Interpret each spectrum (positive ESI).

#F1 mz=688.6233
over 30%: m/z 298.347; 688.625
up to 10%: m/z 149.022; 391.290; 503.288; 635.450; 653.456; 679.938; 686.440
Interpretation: Ranked ion formulas (unconfirmed): C44H82NO4+ (score 0.40, explains 49%). Retention 4.2 min.

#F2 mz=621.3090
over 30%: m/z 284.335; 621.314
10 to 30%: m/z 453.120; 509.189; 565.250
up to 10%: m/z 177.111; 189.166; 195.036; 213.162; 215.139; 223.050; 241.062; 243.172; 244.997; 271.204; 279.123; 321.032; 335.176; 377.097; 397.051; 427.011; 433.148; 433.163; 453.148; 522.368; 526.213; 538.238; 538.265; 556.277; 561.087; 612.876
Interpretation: C33H51O7P2+; most likely C33H50O7P2 as [M+H]+. No structure assigned. Likely class: Benzene and substituted derivatives. This scan alone may not settle the call. Retention 4.8 min.
Peak assignments: 621.314: precursor; 565.250: C29H43O7P2+ (C4H8 lost); 538.265: C28H44O6P2+•; 509.189: C25H35O7P2+; 321.032: C18H10O4P+; 271.204: C19H27O+; 241.062: C11H14O4P+; 223.050: C4H17O6P2+
Possible structures for C33H50O7P2 [M+H]+ (probability): 29% CC(C)(C)c1ccc(OP2OCC3(CO2)COP(=O)(Oc2ccc(C(C)(C)C)cc2C(C)(C)C)OC3)c(C(C)(C)C)c1; 3% CC(C)(C)c1ccc(OP2(=O)OCC3(CO2)COP(=O)(c2ccc(C(C)(C)C)cc2C(C)(C)C)OC3)c(C(C)(C)C)c1 (in silico); 68% not listed

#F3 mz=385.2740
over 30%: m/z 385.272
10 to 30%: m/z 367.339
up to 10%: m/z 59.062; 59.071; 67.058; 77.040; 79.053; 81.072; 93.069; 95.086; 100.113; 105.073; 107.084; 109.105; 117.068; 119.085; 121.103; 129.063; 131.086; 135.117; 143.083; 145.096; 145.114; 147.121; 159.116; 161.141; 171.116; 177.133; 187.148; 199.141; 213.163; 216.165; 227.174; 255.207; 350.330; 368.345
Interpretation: Best ion formula, uncertain: C25H37O3+. Retention 4.5 min.

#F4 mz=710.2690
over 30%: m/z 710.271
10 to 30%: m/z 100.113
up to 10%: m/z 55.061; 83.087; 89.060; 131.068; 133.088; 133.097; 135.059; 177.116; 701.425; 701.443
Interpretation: By mass alone: 133.097 C5H13N2O2+, 100.113 C6H14N+, 89.060 C4H9O2+. Retention 4.0 min.

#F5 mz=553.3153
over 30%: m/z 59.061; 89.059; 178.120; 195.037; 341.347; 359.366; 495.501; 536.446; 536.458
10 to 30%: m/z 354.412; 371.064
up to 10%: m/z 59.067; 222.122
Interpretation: By mass alone: 89.059 C4H9O2+, 59.061 C2H7N2+. Retention 4.5 min.

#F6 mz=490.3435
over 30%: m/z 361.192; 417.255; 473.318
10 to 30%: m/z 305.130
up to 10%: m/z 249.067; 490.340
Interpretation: Best ion formula, uncertain: C29H49NO3P+. Likely class: Benzene and substituted derivatives. Retention 4.8 min.
Peak assignments: 490.340: precursor; 473.318: C29H46O3P+ (NH3 lost); 417.255: C25H38O3P+ (C4H11N lost); 361.192: C21H30O3P+; 305.130: C17H22O3P+; 249.067: C13H14O3P+
Possible structures for C29H45O3P [M+NH4]+ (probability): 30% bis(2,4-ditert-butylphenyl) methyl phosphite, COP(Oc1ccc(C(C)(C)C)cc1C(C)(C)C)Oc1ccc(C(C)(C)C)cc1C(C)(C)C; 11% CC(C)(C)c1ccc(OP(C)(=O)Oc2ccc(C(C)(C)C)cc2C(C)(C)C)c(C(C)(C)C)c1; 59% not listed

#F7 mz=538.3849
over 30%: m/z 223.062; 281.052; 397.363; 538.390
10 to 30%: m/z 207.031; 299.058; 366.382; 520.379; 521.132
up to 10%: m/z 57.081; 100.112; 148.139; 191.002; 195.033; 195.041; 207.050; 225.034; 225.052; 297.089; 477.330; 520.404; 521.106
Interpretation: Best ion formula, uncertain: C27H57NO7P+. This scan alone may not settle the call. Retention 4.5 min.

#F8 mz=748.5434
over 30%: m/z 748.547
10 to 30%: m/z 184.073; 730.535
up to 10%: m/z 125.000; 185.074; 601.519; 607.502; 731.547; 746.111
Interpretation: Best ion formula, uncertain: C40H79NO9P+. Retention 4.4 min.
Peak assignments: 748.547: precursor; 730.535: C40H77NO8P+ (H2O lost); 601.519: C39H69O4+; 184.073: C5H15NO4P+

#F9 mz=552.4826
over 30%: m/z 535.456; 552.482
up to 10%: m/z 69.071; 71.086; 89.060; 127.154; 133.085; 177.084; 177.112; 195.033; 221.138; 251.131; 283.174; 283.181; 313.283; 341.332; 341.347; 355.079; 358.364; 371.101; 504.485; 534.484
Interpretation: Tentatively CCCCCCCCCCCCCCCCCCOCCOCCOCCOCCOCCOCCO or a related isomer (C30H62O7, [M+NH4]+). Retention 4.5 min.
Peak assignments: 552.482: precursor; 535.456: C30H63O7+ (NH3 lost); 283.174: C12H27O7+
Possible structures for C30H62O7 [M+NH4]+ (probability): 53% CCCCCCCCCCCCCCCCCCOCCOCCOCCOCCOCCOCCO; 47% not listed

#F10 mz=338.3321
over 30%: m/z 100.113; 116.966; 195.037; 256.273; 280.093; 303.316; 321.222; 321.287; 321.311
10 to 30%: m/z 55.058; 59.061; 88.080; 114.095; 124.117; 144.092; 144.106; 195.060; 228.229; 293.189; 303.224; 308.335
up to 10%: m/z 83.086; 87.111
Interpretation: Best ion formula, uncertain: C22H42NO+. The selected precursor is its M+2 isotope peak. Retention 3.9 min.

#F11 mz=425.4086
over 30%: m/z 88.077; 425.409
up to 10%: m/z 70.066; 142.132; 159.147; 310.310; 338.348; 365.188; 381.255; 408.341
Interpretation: Ranked ion formulas (unconfirmed): C26H53N2O2+ (score 0.61, explains 65%). The first would be C26H52N2O2 as [M+H]+. By mass alone: 88.077 C4H10NO+. Retention 4.6 min.

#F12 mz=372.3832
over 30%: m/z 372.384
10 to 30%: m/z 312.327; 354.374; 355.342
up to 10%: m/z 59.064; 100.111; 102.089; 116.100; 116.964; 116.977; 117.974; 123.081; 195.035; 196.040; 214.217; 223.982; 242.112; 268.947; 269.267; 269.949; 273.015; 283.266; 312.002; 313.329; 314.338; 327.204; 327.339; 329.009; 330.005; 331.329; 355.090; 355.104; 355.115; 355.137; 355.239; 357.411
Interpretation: Best ion formula, uncertain: C23H50NO2+. Retention 4.5 min.

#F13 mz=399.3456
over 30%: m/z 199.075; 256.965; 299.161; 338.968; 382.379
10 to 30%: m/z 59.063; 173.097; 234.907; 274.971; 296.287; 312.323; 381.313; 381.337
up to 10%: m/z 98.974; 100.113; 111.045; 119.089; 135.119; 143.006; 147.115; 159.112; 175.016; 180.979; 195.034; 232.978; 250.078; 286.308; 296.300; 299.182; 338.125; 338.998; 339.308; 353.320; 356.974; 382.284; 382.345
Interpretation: Neutral losses: H2O to 381.337. By mass alone: 111.045 C6H7O2+, 100.113 C6H14N+. Retention 4.0 min.

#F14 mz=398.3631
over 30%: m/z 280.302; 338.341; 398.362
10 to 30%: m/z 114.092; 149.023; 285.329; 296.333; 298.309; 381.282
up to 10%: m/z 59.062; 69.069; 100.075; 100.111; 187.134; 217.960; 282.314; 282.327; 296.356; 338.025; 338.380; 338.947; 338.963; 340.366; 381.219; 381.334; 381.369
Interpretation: C24H48NO3+; most likely C24H47NO3 as [M+H]+. No structure assigned. Retention 5.0 min.
Peak assignments: 398.362: precursor; 338.341: C22H44NO+ (C2H4O2 lost); 296.333: C20H42N+; 280.302: C19H38N+; 114.092: C6H12NO+

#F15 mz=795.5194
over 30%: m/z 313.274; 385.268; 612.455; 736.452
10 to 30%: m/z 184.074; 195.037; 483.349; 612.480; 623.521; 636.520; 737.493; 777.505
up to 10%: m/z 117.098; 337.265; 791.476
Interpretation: Best ion formula, uncertain: C44H76O10P+. This ion alone may not settle the call. Retention 5.0 min.
Peak assignments: 777.505: C44H74O9P+ (H2O lost); 623.521: C38H72O4P+; 483.349: C31H47O4+; 313.274: C19H37O3+; 184.074: C9H12O4+•

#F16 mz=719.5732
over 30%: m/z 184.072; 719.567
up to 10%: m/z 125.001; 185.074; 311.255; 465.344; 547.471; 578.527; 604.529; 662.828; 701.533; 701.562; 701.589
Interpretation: Ranked ion formulas (unconfirmed): C39H80N2O7P+ (score 0.17, explains 85%). Retention 5.0 min.

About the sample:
Source: Homo sapiens
Run details: method: positive mode QTOF; strain: HepG2; material: cultured liver cells
Study: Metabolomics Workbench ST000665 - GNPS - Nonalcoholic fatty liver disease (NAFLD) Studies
